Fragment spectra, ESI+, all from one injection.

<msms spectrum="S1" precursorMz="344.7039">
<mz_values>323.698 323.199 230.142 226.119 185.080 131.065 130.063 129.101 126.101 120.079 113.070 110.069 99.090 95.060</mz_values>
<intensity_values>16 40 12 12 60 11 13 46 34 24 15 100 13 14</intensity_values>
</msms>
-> By mass alone: 99.090 C5H11N2+. No formula scored well. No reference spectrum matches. Observed at 3.7 min.

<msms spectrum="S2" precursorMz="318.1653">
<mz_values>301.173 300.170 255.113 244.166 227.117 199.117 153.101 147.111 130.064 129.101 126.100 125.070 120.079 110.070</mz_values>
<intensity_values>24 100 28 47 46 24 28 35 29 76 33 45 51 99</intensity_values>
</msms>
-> Neutral losses: C2H2O3 to 244.166. No formula scored well. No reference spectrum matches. Observed at 3.3 min.

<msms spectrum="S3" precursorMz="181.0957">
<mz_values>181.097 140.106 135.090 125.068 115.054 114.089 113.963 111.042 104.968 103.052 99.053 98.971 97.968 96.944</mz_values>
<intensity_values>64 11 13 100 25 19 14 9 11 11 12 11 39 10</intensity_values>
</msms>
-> Best ion formula, uncertain: C9H13N2O2+. This scan alone may not settle the call. Observed at 3.5 min.
Peaks: 99.053: C4H7N2O+ (loss of C5H6O) | 103.052: C8H7+ (loss of CH6N2O2) | 111.042: C6H7O2+ (loss of C3H6N2) | 114.089: C6H12NO+ (loss of C3HNO) | 125.068: C6H9N2O+ (loss of C3H4O) | 135.090: C8H11N2+ (loss of CH2O2) | 181.097: C9H13N2O2+ (precursor)

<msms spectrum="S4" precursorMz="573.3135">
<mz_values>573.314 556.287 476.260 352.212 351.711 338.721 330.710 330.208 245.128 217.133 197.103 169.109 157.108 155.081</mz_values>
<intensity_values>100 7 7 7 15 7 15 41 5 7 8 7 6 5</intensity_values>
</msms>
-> Likely formula C27H40N8O6 ([M+H]+, ion C27H41N8O6+). Likely class: Polypeptides. This scan alone may not settle the call. Observed at 4.0 min.
Peaks: 155.081: C7H11N2O2+ | 157.108: C6H13N4O+ | 217.133: C13H17N2O+ | 476.260: C22H34N7O5+ (loss of C5H7NO) | 556.287: C27H38N7O6+ (loss of NH3) | 573.314: C27H41N8O6+ (precursor)

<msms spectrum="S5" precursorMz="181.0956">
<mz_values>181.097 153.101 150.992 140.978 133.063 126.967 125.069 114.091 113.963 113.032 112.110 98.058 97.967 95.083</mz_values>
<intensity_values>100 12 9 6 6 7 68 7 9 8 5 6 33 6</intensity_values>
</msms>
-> Best ion formula, uncertain: C9H13N2O2+. This scan alone may not settle the call. Observed at 3.3 min.
Peaks: 95.083: C7H11+ (loss of C2H2N2O2) | 98.058: C5H8NO+ (loss of C4H5NO) | 113.032: C4H5N2O2+ (loss of C5H8) | 114.091: C6H12NO+ (loss of C3HNO) | 125.069: C6H9N2O+ (loss of C3H4O) | 153.101: C8H13N2O+ (loss of CO) | 181.097: C9H13N2O2+ (precursor)

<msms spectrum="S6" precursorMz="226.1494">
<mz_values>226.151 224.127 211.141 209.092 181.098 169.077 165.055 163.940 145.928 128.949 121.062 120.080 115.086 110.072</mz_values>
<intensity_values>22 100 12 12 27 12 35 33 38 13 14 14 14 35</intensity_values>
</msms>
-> No formula scored well. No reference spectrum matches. Observed at 4.1 min.

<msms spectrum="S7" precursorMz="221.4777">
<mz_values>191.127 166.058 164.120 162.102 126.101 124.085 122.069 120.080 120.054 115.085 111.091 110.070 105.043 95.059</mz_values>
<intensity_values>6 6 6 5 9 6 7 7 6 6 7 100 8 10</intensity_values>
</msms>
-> No formula scored well. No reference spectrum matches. Observed at 3.6 min.

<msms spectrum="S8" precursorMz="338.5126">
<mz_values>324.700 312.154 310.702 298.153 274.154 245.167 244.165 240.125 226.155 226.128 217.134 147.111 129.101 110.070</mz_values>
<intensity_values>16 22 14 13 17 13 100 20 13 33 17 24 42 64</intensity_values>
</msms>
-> No formula scored well. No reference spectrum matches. Observed at 3.6 min.

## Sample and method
Organism or sample type: Photorhabdus
Mass spectrometer: impact
Preparation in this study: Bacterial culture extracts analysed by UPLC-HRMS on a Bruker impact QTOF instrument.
Study: Xenorhabdus Photorhabdus GoetheUni
